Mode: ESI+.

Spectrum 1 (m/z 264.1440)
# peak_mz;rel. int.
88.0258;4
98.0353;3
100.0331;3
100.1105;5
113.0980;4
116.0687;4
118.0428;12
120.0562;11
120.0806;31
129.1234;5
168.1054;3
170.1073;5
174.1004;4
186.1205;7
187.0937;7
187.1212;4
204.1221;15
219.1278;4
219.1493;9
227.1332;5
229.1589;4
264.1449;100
Mass differences fit C2H4O2 to 204.1221. By mass alone: 100.1105 C6H14N+. No confident formula. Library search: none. RT 1.9 min.

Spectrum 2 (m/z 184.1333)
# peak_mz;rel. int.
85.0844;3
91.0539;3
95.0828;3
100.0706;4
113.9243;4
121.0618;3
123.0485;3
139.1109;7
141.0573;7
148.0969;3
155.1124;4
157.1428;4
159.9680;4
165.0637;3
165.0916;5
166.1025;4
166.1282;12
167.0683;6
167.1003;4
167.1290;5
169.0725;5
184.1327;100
Fragments: 139.1109 C9H15O+, 91.0539 C7H7+. Tentative composition C10H18NO2+. RT 2.2 min.

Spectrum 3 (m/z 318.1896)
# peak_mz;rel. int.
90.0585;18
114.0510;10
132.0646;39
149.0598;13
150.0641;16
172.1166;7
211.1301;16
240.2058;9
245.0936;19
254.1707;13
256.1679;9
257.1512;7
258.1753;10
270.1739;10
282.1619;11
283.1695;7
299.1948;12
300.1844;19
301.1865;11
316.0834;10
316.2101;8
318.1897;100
By mass alone: 132.0646 C5H10NO3+. No confident formula. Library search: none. RT 2.5 min.

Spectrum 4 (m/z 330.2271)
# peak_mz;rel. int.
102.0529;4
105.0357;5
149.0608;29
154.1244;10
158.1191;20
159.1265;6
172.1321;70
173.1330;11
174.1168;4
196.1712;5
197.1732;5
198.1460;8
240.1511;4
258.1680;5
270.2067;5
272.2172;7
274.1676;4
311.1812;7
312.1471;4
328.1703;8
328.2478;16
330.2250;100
Assigned ions: 172.1321 C9H18NO2+, 149.0608 C9H9O2+. Tentative composition C17H32NO5+. RT 3.0 min.

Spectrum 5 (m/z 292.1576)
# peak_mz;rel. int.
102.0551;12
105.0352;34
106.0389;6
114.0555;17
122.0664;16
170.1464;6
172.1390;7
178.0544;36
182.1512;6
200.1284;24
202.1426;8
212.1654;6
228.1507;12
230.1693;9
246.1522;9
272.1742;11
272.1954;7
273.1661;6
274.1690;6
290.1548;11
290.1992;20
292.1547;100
Mass differences fit CH2O2 to 246.1522. By mass alone: 114.0555 C5H8NO2+, 102.0551 C4H8NO2+. Tentative formulas, best first: C13H26NO4S+ (score 0.24, explains 51%). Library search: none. RT 2.3 min.

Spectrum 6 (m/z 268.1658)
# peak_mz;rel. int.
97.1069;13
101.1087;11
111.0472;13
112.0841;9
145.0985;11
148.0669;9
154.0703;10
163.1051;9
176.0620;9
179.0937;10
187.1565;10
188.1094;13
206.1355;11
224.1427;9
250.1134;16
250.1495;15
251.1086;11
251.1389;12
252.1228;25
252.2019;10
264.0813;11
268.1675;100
Mass differences fit NH3 to 251.1389. By mass alone: 101.1087 C5H13N2+. No confident formula. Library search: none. RT 1.9 min.

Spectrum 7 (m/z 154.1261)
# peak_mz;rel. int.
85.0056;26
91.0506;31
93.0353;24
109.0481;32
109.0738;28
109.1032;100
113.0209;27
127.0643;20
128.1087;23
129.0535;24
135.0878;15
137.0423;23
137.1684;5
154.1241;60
By mass alone: 128.1087 C7H14NO+. No confident formula. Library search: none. RT 1.8 min.

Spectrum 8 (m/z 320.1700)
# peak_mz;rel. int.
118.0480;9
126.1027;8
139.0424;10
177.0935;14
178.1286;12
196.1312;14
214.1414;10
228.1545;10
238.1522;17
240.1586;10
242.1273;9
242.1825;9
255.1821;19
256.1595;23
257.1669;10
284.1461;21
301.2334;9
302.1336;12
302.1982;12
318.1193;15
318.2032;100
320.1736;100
No confident formula. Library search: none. RT 2.4 min.

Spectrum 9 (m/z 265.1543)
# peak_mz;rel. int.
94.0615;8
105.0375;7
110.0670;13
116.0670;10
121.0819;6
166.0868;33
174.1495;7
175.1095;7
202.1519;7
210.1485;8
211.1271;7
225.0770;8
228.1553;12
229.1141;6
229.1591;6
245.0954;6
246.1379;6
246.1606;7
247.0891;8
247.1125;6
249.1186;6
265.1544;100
No confident formula. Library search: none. RT 2.1 min.

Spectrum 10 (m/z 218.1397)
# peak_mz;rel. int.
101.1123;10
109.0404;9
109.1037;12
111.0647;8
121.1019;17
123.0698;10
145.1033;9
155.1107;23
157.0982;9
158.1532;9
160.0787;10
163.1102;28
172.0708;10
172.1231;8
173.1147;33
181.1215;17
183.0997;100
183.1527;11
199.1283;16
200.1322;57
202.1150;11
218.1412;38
Fragment formulas: 183.0997 C10H15O3+, 121.1019 C9H13+. Tentative composition C10H20NO4+. RT 2.6 min.

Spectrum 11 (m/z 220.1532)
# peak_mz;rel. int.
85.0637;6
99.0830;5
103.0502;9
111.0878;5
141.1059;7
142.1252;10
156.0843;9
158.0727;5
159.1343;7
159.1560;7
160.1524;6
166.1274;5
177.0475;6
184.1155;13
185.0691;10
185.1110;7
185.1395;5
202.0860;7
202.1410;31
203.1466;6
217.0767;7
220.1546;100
Tentative composition C10H22NO4+. This ion alone may not settle the call. RT 2.0 min.

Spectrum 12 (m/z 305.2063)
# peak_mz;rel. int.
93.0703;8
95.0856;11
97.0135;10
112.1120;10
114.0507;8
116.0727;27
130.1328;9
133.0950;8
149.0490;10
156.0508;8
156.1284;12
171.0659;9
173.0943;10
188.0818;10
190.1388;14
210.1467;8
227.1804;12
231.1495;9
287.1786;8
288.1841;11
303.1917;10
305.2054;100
By mass alone: 130.1328 C6H16N3+, 112.1120 C7H14N+, 93.0703 C7H9+. No confident formula. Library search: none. RT 1.7 min.

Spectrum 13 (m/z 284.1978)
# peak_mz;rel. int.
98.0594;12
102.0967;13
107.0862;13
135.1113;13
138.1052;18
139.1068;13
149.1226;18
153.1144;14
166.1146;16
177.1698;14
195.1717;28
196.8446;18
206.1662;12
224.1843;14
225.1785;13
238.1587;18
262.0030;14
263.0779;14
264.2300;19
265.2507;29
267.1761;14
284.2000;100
Mass differences fit C2H6O to 238.1587. By mass alone: 135.1113 C5H15N2O2+, 107.0862 C8H11+. No confident formula. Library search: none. RT 1.3 min.

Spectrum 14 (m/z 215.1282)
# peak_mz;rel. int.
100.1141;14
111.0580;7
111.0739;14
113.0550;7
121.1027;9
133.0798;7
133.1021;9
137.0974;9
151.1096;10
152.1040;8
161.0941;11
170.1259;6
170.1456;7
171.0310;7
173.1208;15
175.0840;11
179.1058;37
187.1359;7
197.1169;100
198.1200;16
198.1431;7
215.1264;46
Mass differences fit H2O to 197.1169. C11H19O4+; most likely C11H18O4 as [M+H]+. No structure assigned. A better scan would help confirm this. RT 3.0 min.

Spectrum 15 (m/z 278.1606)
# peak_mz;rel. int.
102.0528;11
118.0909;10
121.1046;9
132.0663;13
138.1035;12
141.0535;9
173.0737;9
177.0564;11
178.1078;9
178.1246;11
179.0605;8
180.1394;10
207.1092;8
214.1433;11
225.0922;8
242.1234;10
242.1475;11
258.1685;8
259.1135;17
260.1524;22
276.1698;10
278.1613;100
Mass differences fit H2O to 260.1524, CH2O2 + H2O to 214.1433. No confident formula. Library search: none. RT 2.0 min.

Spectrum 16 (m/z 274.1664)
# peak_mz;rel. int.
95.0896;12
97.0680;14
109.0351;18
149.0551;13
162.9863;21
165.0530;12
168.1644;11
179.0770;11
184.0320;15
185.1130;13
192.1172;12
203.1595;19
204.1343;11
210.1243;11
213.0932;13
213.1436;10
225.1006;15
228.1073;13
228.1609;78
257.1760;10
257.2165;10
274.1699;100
Mass differences fit CH2O2 to 228.1609. Tentative formulas, best first: C13H24NO5+ (score 0.09, explains 29%). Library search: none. RT 1.8 min.

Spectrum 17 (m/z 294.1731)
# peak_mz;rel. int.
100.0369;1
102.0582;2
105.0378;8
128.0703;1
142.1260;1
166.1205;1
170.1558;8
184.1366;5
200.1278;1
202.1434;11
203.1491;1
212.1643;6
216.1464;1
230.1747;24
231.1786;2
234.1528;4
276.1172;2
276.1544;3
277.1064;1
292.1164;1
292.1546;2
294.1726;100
Mass differences fit C2H4O2 to 234.1528. By mass alone: 170.1558 C10H20NO+. Tentative formulas, best first: C13H28NO4S+ (score 0.44, explains 64%). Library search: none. RT 2.2 min.

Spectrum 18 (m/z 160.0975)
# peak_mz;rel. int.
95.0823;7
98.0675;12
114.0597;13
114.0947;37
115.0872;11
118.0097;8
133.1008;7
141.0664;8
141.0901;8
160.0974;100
Tentative composition C7H14NO3+. A better scan would help confirm this. RT 2.3 min.

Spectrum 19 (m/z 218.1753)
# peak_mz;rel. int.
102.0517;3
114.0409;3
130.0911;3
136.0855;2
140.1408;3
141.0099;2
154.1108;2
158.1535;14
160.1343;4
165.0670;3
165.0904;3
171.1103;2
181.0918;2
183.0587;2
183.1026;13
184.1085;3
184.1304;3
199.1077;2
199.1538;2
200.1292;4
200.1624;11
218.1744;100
Mass differences fit C2H4O2 to 158.1535. Assigned ions: 160.1343 C8H18NO2+, 158.1535 C9H20NO+. Tentative composition C11H24NO3+. RT 2.0 min.

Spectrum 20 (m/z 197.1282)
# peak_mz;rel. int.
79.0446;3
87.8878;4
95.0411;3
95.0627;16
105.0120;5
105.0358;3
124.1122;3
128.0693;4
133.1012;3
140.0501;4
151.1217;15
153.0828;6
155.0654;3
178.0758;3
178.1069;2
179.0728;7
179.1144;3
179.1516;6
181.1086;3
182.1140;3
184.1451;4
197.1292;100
Assigned ions: 151.1217 C9H15N2+, 128.0693 C6H10NO2+, 124.1122 C8H14N+. Tentative composition C10H17N2O2+. RT 2.4 min.

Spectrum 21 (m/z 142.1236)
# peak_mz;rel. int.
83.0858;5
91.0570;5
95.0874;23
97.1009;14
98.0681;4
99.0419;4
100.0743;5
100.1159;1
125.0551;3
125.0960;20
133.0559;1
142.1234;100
Tentative composition C8H16NO+. A better scan would help confirm this. RT 2.6 min.
Possible structures for C8H15NO [M+H]+ (probability): 5-methyl-3-oxabicyclo[3.2.1]octan-1-amine, CC12CCC(N)(COC1)C2 (0.08) | 5-methyl-6-oxabicyclo[3.2.1]octan-1-amine, CC12CCCC(N)(CO1)C2 (0.04) | 2-amino-2,3-dimethylcyclohexan-1-one, CC1CCCC(=O)C1(C)N (0.03) | other (0.85)

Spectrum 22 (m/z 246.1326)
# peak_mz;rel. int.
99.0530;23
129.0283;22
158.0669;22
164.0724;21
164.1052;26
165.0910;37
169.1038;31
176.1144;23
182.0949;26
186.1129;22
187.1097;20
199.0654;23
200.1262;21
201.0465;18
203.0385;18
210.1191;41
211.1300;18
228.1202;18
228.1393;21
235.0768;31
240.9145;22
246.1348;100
Mass differences fit CH2O2 to 200.1262, C2H4O2 to 186.1129. No confident formula. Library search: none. RT 1.4 min.

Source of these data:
Species: Homo sapiens
Acquired on: maXis
Study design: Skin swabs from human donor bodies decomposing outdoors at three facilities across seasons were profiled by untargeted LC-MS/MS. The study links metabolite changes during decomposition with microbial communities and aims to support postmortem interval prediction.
Treatment: decomposition of donor body outdoors
Clinical group: deceased
Material: skin swab
Extract: 80% methanol
Method: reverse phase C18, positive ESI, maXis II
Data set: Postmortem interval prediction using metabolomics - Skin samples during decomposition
